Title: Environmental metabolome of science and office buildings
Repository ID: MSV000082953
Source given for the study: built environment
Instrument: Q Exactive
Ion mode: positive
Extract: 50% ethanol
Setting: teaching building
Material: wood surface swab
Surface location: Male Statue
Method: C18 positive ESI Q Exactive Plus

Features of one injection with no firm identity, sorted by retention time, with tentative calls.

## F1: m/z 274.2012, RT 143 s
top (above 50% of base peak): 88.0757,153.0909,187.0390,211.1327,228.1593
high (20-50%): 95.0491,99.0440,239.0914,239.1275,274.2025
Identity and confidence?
Mass differences fit C2H6O to 228.1593. Ion formula probably C14H28NO4+.

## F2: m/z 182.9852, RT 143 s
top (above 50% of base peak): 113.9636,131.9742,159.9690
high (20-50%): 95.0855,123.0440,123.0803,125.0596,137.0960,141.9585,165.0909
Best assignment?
Likely iron adduct ion: FeC5H7N2O2+.

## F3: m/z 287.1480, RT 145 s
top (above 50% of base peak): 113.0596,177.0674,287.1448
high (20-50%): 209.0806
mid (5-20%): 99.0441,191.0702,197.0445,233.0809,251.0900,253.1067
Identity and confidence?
Small ions: 113.0596 C6H9O2+, 99.0441 C5H7O2+. No confident formula. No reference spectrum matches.

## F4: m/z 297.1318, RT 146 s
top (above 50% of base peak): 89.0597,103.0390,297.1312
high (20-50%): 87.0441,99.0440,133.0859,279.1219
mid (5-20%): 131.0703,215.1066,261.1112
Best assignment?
Mass differences fit H2O to 279.1219, 2 H2O to 261.1112. Ion formula probably C13H22NaO6+. This ion alone may not settle the call.

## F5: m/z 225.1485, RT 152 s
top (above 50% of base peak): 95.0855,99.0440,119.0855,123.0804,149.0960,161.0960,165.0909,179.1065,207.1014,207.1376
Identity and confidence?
Mass differences fit H2O to 207.1376, C2H6O to 179.1065. C13H21O3+; most likely C13H20O3 as [M+H]+. No structure assigned.

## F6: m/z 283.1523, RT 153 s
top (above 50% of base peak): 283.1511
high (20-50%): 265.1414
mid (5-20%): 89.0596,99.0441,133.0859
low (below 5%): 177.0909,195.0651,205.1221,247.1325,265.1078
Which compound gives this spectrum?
Mass differences fit H2O to 265.1414. Small ions: 133.0859 C6H13O3+, 99.0441 C5H7O2+, 89.0596 C4H9O2+. Often a marker: 133.0859 (polyethylene glycol unit), 89.0596 (polyethylene glycol unit); isomers are possible. No confident formula. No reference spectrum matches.

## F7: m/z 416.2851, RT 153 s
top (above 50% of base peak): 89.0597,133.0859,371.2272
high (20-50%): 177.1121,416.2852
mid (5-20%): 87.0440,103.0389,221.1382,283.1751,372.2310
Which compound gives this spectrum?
Mass differences fit C2H7N to 371.2272. C18H42NO9+; most likely C18H38O9 as [M+NH4]+. No structure assigned. Class: Organooxygen compounds.
Structure candidates for C18H38O9 [M+NH4]+, most likely first: 3,6,9,12,15,18,21,24-octaoxahexacosan-1-ol, CCOCCOCCOCCOCCOCCOCCOCCOCCO, p=0.41; other, p=0.59

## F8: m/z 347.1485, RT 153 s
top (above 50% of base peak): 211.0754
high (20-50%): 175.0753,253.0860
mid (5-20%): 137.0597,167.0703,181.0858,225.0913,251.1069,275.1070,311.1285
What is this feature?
Mass differences fit 2 H2O to 311.1285. Tentatively Oc1ccc2cc1-c1cc(ccc1O)CC(O)C(O)CC(O)C(O)C2 or a related isomer (C19H22O6, [M+H]+).
Structure candidates for C19H22O6 [M+H]+, most likely first: Oc1ccc2cc1-c1cc(ccc1O)CC(O)C(O)CC(O)C(O)C2, p=0.35; Oc1ccc2cc1-c1cc(ccc1O)CC(O)C(O)C(O)CC(O)C2, p=0.08; other, p=0.57

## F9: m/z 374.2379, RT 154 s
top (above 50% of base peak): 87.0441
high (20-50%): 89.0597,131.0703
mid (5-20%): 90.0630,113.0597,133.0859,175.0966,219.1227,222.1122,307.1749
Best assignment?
Small ions: 133.0859 C6H13O3+, 131.0703 C6H11O3+, 113.0597 C6H9O2+, 89.0597 C4H9O2+, 87.0441 C4H7O2+. Often a marker: 89.0597 (polyethylene glycol unit); isomers are possible. No confident formula. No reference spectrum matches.

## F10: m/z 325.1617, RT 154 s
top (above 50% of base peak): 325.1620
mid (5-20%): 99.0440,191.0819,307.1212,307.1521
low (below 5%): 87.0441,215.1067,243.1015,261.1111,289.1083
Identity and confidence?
Mass differences fit H2O to 307.1521. Ion formula probably C15H26NaO6+.

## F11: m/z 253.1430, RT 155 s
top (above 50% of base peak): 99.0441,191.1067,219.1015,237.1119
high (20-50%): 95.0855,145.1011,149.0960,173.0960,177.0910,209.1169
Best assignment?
Ion formula probably C14H21O4+. This scan alone may not settle the call.

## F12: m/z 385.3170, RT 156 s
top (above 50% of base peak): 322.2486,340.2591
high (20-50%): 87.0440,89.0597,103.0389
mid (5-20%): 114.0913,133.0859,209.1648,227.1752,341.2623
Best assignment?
Mass differences fit C2H7N to 340.2591. Small ions: 133.0859 C6H13O3+, 114.0913 C6H12NO+, 103.0389 C4H7O3+, 89.0597 C4H9O2+, 87.0440 C4H7O2+. Often a marker: 133.0859 (polyethylene glycol unit), 89.0597 (polyethylene glycol unit); isomers are possible. No confident formula. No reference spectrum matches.

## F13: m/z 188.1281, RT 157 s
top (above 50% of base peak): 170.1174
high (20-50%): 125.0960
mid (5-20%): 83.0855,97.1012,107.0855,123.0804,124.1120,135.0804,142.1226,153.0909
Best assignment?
Mass differences fit H2O to 170.1174, H2O + NH3 to 153.0909, CH2O2 to 142.1226. Tentatively 9-amino-9-oxononanoic acid, NC(=O)CCCCCCCC(=O)O (C9H17NO3, [M+H]+).
Structure candidates for C9H17NO3 [M+H]+, most likely first: 9-amino-9-oxononanoic acid, NC(=O)CCCCCCCC(=O)O, p=0.51; 8-amino-7-oxononanoic acid, CC(N)C(=O)CCCCCC(=O)O, p=0.07; 8-amino-2-methyl-8-oxooctanoic acid, CC(CCCCCC(N)=O)C(=O)O, p=0.05; other, p=0.37

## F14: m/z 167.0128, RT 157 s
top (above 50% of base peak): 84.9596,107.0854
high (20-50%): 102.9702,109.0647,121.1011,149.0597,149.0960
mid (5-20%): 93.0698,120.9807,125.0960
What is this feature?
Reads as inorganic or metal-containing ion. This scan alone may not settle the call.

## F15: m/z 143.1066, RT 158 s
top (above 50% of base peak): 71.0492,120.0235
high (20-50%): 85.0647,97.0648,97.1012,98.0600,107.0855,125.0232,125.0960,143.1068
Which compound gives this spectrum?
Mass differences fit H2O to 125.0960, 2 H2O to 107.0855, CH2O2 to 97.1012, C2H6O to 97.0648. Ion formula C8H15O2+; adduct and structure open.

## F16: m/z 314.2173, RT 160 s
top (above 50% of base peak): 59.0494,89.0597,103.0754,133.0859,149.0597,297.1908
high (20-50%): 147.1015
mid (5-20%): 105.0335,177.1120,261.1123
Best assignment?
Mass differences fit NH3 to 297.1908. Tentatively hexaethylene glycol monomethyl ether, COCCOCCOCCOCCOCCOCCO (C13H28O7, [M+NH4]+).
Structure candidates for C13H28O7 [M+NH4]+, most likely first: hexaethylene glycol monomethyl ether, COCCOCCOCCOCCOCCOCCO, p=0.68; other, p=0.32

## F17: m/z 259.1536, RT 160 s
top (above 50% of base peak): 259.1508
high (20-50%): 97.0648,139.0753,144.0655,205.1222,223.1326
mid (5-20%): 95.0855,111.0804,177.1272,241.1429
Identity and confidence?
Mass differences fit H2O to 241.1429, 2 H2O to 223.1326, 3 H2O to 205.1222. Small ions: 139.0753 C8H11O2+, 111.0804 C7H11O+, 97.0648 C6H9O+, 95.0855 C7H11+. No confident formula. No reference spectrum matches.

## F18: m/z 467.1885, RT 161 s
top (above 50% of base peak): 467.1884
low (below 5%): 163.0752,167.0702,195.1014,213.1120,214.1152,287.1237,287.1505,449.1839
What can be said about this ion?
C21H32NaO10+; most likely C21H32O10 as [M+Na]+. No structure assigned.

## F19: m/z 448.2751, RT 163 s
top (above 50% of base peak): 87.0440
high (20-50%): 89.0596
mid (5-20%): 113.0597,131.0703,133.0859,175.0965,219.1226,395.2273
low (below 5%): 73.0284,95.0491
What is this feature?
Ion formula probably C18H42NO11+.

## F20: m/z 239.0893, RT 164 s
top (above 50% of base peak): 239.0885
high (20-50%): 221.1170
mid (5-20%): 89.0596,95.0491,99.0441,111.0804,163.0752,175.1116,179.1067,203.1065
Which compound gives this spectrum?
C10H16NaO5+; most likely C10H16O5 as [M+Na]+. No structure assigned. This scan alone may not settle the call.

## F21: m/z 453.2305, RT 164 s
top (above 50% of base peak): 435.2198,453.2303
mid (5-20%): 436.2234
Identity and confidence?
Mass differences fit H2O to 435.2198. Ion formula probably C18H38NaO11+. This ion alone may not settle the call.

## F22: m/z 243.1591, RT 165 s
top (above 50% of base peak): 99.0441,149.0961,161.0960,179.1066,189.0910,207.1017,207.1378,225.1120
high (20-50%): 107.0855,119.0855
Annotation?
Mass differences fit 2 H2O to 207.1378. C13H23O4+; most likely C13H22O4 as [M+H]+. No structure assigned.

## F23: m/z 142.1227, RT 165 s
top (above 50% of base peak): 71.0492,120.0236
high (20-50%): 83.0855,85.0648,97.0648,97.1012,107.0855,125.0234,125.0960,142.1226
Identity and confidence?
Mass differences fit NH3 to 125.0960, H2O + NH3 to 107.0855, CH3NO to 97.1012, C2H7N to 97.0648. Ion formula C8H16NO+; adduct and structure open.

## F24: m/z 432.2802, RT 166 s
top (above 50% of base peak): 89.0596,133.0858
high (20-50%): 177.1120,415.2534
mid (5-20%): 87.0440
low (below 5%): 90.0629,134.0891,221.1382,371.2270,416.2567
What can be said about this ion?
Mass differences fit NH3 to 415.2534. Likely Nonaethylene glycol, OCCOCCOCCOCCOCCOCCOCCOCCOCCO (C18H38O10, [M+NH4]+). Class: Organooxygen compounds.
Structure candidates for C18H38O10 [M+NH4]+, most likely first: Nonaethylene glycol, OCCOCCOCCOCCOCCOCCOCCOCCOCCO, p=0.88; other, p=0.12

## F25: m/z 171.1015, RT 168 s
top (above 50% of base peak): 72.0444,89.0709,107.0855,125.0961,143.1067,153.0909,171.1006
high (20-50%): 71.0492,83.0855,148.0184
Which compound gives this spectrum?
Mass differences fit H2O to 153.0909, CO to 143.1067, CH2O2 to 125.0961, CH2O2 + H2O to 107.0855. C9H15O3+; most likely C9H14O3 as [M+H]+. No structure assigned.

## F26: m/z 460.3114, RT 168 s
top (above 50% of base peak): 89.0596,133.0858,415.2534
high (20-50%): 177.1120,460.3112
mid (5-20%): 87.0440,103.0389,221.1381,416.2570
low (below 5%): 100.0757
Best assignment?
Mass differences fit C2H7N to 415.2534. Tentatively PEG-10EO, CCOCCOCCOCCOCCOCCOCCOCCOCCOCCO (C20H42O10, [M+NH4]+). Class: Organooxygen compounds.
Structure candidates for C20H42O10 [M+NH4]+, most likely first: PEG-10EO, CCOCCOCCOCCOCCOCCOCCOCCOCCOCCO, p=0.55; other, p=0.45

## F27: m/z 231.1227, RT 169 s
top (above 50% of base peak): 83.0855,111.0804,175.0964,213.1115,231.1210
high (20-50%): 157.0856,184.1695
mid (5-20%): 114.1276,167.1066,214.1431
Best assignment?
Mass differences fit H2O to 213.1115, CH2O2 + H2O to 167.1066. Small ions: 157.0856 C8H13O3+, 111.0804 C7H11O+, 83.0855 C6H11+. No confident formula. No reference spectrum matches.

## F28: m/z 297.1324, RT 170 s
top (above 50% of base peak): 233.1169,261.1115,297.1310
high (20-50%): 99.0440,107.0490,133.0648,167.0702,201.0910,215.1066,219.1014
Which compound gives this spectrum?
Mass differences fit 2 H2O to 261.1115, CH2O2 + H2O to 233.1169. Ion formula probably C15H21O6+.

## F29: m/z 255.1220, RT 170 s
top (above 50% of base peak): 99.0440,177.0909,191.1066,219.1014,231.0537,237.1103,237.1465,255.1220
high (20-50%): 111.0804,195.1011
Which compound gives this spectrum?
Mass differences fit H2O to 237.1103, 2 H2O to 219.1014, C2H4O2 to 195.1011, CH2O2 + H2O to 191.1066. C13H19O5+; most likely C13H18O5 as [M+H]+. No structure assigned.

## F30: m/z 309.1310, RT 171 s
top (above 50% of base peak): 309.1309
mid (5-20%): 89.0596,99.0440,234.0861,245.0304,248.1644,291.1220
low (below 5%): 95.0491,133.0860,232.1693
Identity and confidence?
Ion formula probably C14H22NaO6+. This scan alone may not settle the call.

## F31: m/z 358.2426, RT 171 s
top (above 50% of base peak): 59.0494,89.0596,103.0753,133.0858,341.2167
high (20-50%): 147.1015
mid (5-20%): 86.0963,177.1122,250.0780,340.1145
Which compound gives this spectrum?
Mass differences fit NH3 to 341.2167. Likely COCCOCCOCCOCCOCCOCCOCCO (C15H32O8, [M+NH4]+).
Structure candidates for C15H32O8 [M+NH4]+, most likely first: COCCOCCOCCOCCOCCOCCOCCO, p=0.76; other, p=0.24

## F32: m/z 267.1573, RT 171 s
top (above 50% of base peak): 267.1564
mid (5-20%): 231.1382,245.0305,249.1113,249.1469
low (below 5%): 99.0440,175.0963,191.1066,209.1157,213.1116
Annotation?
Mass differences fit H2O to 249.1469. Small ions: 99.0440 C5H7O2+. No confident formula. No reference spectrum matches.

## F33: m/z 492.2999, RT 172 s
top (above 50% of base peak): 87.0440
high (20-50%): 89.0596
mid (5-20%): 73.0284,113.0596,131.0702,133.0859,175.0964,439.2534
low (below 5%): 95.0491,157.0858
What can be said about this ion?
Tentatively OCCOCCOCCOCCOCCOOCCOCCOCCOCCOCCO or a related isomer (C20H42O12, [M+NH4]+). Class: Organooxygen compounds.
Structure candidates for C20H42O12 [M+NH4]+, most likely first: OCCOCCOCCOCCOCCOOCCOCCOCCOCCOCCO, p=0.20; other, p=0.80

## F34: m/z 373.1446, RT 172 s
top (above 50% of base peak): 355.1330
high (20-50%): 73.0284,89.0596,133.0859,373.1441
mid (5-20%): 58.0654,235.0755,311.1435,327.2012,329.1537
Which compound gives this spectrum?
Mass differences fit H2O to 355.1330, CO2 to 329.1537. Small ions: 133.0859 C6H13O3+, 89.0596 C4H9O2+, 73.0284 C3H5O2+, 58.0654 C3H8N+. Often a marker: 133.0859 (polyethylene glycol unit), 89.0596 (polyethylene glycol unit); isomers are possible. No confident formula. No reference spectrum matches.
